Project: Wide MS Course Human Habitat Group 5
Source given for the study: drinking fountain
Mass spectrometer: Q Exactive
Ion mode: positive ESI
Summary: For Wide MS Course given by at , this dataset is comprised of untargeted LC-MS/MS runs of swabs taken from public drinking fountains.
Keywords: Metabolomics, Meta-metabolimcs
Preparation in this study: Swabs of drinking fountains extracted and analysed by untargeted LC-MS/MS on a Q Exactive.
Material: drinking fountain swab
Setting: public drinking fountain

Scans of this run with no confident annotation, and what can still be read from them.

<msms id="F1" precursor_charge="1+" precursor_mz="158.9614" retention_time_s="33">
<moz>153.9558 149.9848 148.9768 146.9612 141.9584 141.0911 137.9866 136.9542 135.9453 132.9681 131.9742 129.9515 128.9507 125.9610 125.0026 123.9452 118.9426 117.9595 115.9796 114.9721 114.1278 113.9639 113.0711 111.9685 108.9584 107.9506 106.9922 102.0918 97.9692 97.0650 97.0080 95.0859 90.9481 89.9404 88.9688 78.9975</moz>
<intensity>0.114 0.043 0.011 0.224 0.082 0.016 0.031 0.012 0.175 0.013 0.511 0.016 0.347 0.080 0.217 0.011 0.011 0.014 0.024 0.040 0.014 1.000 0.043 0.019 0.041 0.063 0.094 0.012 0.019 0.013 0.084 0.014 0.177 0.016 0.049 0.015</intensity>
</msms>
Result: Reads as inorganic or metal-containing ion. Confidence 0.80.

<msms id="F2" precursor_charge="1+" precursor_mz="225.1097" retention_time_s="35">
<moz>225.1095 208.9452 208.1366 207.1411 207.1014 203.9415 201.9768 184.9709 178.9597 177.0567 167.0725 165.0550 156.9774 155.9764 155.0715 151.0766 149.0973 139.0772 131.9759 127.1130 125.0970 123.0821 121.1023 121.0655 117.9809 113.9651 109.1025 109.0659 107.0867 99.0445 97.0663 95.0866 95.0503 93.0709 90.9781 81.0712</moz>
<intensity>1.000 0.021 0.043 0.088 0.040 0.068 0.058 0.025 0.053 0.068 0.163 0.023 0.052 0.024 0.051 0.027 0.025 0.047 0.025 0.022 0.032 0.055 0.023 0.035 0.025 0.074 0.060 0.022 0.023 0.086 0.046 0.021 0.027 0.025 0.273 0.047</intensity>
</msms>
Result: Best ion formula, uncertain: C10H18NaO4+.

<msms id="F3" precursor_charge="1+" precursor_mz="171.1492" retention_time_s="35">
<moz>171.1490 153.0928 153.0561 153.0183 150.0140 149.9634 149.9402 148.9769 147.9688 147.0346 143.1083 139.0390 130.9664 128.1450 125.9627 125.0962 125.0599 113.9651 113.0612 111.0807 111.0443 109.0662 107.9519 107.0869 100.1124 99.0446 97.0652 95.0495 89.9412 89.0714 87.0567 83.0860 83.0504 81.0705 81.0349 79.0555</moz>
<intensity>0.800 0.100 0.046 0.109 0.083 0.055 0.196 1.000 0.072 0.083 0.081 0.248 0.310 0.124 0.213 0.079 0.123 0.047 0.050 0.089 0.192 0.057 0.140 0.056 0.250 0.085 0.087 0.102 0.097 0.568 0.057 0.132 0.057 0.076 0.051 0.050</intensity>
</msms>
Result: Best ion formula, uncertain: C9H19N2O+. Some main peaks are unassigned, so the spectrum may be mixed.
